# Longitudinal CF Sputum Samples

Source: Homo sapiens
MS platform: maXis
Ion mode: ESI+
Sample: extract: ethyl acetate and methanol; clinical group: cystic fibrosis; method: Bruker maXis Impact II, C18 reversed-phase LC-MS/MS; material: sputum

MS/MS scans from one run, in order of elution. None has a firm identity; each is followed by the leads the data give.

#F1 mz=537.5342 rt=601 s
282.2804 (100, C18H36NO+), 283.2827 (22), 281.2934 (14, C18H37N2+), 299.3034 (9, C18H39N2O+)
Best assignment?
[M+H]+ of C34H68N2O2; a weak lead is N-[2-(hexadecanoylamino)ethyl]hexadecanamide, CCCCCCCCCCCCCCCC(=O)NCCNC(=O)CCCCCCCCCCCCCCC or something close to it. Likely class: Fatty Acyls.
Chance of each structure for C34H68N2O2 [M+H]+: N-[2-(hexadecanoylamino)ethyl]hexadecanamide, CCCCCCCCCCCCCCCC(=O)NCCNC(=O)CCCCCCCCCCCCCCC 0.68 | other 0.32

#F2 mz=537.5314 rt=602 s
282.2775 (100, C18H36NO+), 283.2822 (23), 299.3060 (12, C18H39N2O+), 281.2935 (5, C18H37N2+)
Best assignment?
[M+H]+ of C34H68N2O2; a weak lead is N-[2-(hexadecanoylamino)ethyl]hexadecanamide, CCCCCCCCCCCCCCCC(=O)NCCNC(=O)CCCCCCCCCCCCCCC or something close to it. Likely class: Fatty Acyls.
Chance of each structure for C34H68N2O2 [M+H]+: N-[2-(hexadecanoylamino)ethyl]hexadecanamide, CCCCCCCCCCCCCCCC(=O)NCCNC(=O)CCCCCCCCCCCCCCC 0.67 | other 0.33

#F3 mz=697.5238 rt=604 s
337.2726 (100), 514.4577 (23), 338.2737 (13), 364.2564 (12), 638.4467 (8, C34H66NNaO6P+ (C3H9N lost)), 146.9822 (8, C2H5NaO4P+), 279.2686 (6, C19H35O+), 639.4538 (6), 515.4636 (6), 263.2337 (6), 184.0729 (5), 306.2785 (5, C20H36NO+), 339.2854 (5, C19H40NaO3+), 266.2811 (4), 559.5087 (4)
Identity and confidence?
Ion formula C37H75N2NaO6P+; adduct and structure open.

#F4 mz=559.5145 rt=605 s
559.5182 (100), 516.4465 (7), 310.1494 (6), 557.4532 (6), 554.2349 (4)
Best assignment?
Ion formula C34H68N2NaO2+; adduct and structure open. Another ion of the same compound would help confirm this.

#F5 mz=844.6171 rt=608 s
184.0741 (100), 785.5409 (12, C45H79NaO7P+ (C3H9N lost)), 844.6180 (10, C48H88NNaO7P+ precursor), 787.5540 (8, C45H81NaO7P+ (C3H7N lost)), 789.5717 (6), 786.5662 (6), 146.9828 (5, C4H4O4P+)
What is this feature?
Tentative composition C48H88NNaO7P+.

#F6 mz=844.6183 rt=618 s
184.0753 (100, C12H10NO+), 844.6238 (11, C48H88NNaO7P+ precursor), 787.5549 (9, C45H81NaO7P+ (C3H7N lost)), 785.5423 (8, C45H79NaO7P+ (C3H9N lost)), 185.0770 (4)
Which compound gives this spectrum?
Tentative composition C48H88NNaO7P+.

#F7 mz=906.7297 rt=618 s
184.0742 (100), 906.7312 (15, C54H101NO7P+ precursor), 904.6932 (11), 152.0348 (7, C7H6NO3+), 305.9769 (7), 185.0724 (7), 789.6520 (6, C49H90O5P+), 534.3973 (6)
Identity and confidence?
Probably PC O-46:5, C54H100NO7P, as [M+H]+.

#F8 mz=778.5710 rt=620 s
184.0740 (100), 146.9826 (15, C4H4O4P+), 599.5007 (12, C39H67O4+), 185.0775 (10), 723.4907 (9), 389.3032 (6, C25H41O3+), 577.5190 (5, C37H69O4+)
Best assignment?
C45H81NO7P+; most likely C45H80NO7P as [M+H]+. No structure assigned.

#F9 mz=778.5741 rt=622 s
184.0742 (100), 146.9836 (17, C4H4O4P+), 599.4998 (15, C39H67O4+), 723.4892 (11), 185.0773 (11), 577.5182 (9, C37H69O4+), 361.2729 (5, C23H37O3+)
What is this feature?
C45H81NO7P+; most likely C45H80NO7P as [M+H]+. No structure assigned.

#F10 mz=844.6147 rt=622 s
184.0735 (100), 844.6121 (12, C48H88NNaO7P+ precursor), 146.9817 (7, C2H5NaO4P+), 785.5510 (7), 786.5370 (6, C44H78NNaO7P+ (C4H10 lost)), 185.0771 (5), 787.5479 (5), 186.0780 (5), 840.6543 (5), 184.1236 (4), 123.1207 (4)
What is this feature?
Tentative composition C48H88NNaO7P+.

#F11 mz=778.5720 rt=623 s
184.0741 (100), 599.5013 (17, C39H67O4+), 146.9832 (14, C4H4O4P+), 723.4938 (14), 185.0778 (10), 577.5175 (8, C37H69O4+), 389.3023 (6, C25H41O3+), 361.2733 (6, C23H37O3+), 186.0804 (4)
What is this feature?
C45H81NO7P+; most likely C45H80NO7P as [M+H]+. No structure assigned.

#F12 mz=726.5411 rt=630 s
337.2730 (100, C21H37O3+), 339.2865 (62, C21H39O3+), 361.2726 (55, C23H37O3+), 184.0753 (42, C12H10NO+), 585.5173 (28), 146.9817 (26), 390.2801 (20, C27H36NO+), 338.2767 (20), 364.2563 (17), 586.5254 (17), 203.1832 (16), 723.5357 (15), 133.1014 (13, C10H13+), 362.2731 (13), 523.4661 (11), 584.5134 (10, C35H71NO3P+), 266.2804 (9), 292.2981 (9, C20H38N+), 109.1082 (8), 330.2825 (8), 589.5383 (7), 363.2804 (7), 583.5092 (7, C39H67O3+), 340.2973 (7, C24H38N+), 91.0566 (6), 269.2223 (6), 545.4525 (6, C35H61O4+), 263.2670 (6)
Best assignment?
Tentative composition C41H77NO7P+. Likely class: Glycerophospholipids.

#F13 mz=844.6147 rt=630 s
184.0746 (100, C12H10NO+), 844.6263 (16, C48H88NNaO7P+ precursor), 787.5605 (9, C45H81NaO7P+ (C3H7N lost)), 785.5406 (9, C45H79NaO7P+ (C3H9N lost)), 785.5911 (6), 642.5838 (6), 185.0765 (5), 786.5970 (5), 786.5373 (4, C44H78NNaO7P+ (C4H10 lost))
Which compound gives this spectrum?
Tentative composition C48H88NNaO7P+. Likely class: Glycerophospholipids. A better scan would help confirm this.

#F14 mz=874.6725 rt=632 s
184.0739 (100), 874.6791 (10), 808.5711 (8), 185.0770 (7), 872.6440 (7), 669.6556 (6, C46H85O2+), 283.9922 (6), 817.5984 (5), 811.5534 (5), 691.5929 (4)
What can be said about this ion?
Tentatively the lipid PC O-44:7 (C52H92NO7P, [M+H]+). A better scan would help confirm this.

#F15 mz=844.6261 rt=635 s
184.0731 (100, C5H15NO4P+), 844.6318 (17), 185.0775 (15), 125.0019 (11), 785.5546 (10), 787.5711 (9), 789.5776 (8, C47H82O7P+ (C3H5N lost)), 788.5504 (8), 786.5505 (7), 146.9819 (5), 104.1081 (5), 842.6108 (4), 505.3313 (4)
What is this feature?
Tentatively the lipid PC O-42:8 (C50H86NO7P, [M+H]+). A better scan would help confirm this.

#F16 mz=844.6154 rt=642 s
184.0731 (100), 789.5632 (10, C44H81NNaO7P+•), 844.6181 (9, C48H88NNaO7P+ precursor), 786.5689 (8), 146.9841 (7, C4H4O4P+), 179.1794 (7, C13H23+), 437.2805 (6), 787.5624 (6, C45H81NaO7P+ (C3H7N lost)), 789.6016 (6), 842.6033 (6), 840.6566 (5), 842.0849 (5), 784.5258 (5), 635.5212 (5), 641.5770 (5), 721.8963 (5), 663.5967 (4), 644.6091 (4), 490.4887 (4), 704.5440 (4)
Identity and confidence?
Tentative composition C48H88NNaO7P+. Likely class: Glycerophospholipids. A better scan would help confirm this.

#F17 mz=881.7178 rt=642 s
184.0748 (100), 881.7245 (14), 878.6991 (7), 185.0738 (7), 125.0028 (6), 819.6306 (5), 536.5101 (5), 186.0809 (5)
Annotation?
Probably PC O-44:4, C52H98NO7P, as [M+H]+. What was isolated is the M+1 isotope of that ion.

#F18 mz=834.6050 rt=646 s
184.0743 (100, C12H10NO+), 185.0735 (14), 207.9986 (10, C5H7NO6P+), 834.5948 (8, C48H85NO8P+ precursor), 361.3479 (6, C25H45O+), 86.1027 (6), 95.0908 (6), 159.1161 (5, C12H15+), 203.1806 (5), 651.5776 (5), 389.3064 (5), 458.2296 (5), 773.5109 (5), 186.0750 (4), 475.3730 (4), 651.5229 (4), 407.3817 (4), 134.1073 (4), 191.1525 (4)
What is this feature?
Probably PC 40:6, C48H84NO8P, as [M+H]+. A better scan would help confirm this.

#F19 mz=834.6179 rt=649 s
184.0743 (100, C12H10NO+), 362.2784 (20, C19H41NO3P+), 361.2732 (15, C23H37O3+), 777.5528 (13), 768.5781 (11, C40H83NO10P+ (C5H6 lost)), 155.1401 (8), 363.2903 (8, C23H39O3+), 831.6868 (8), 832.5931 (8), 390.3843 (7), 693.6334 (7), 776.5468 (7, C41H79NO10P+ (C4H10 lost)), 269.2382 (7), 580.1243 (7), 696.6461 (7, C43H86NO5+), 778.5351 (7), 86.1024 (7), 185.0801 (6), 474.3703 (6, C26H53NO4P+), 146.9846 (6, C4H4O4P+), 653.5450 (5), 656.5631 (5), 447.4063 (5), 629.4958 (5), 651.5394 (5), 697.6039 (5)
What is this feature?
Tentative composition C45H89NO10P+.
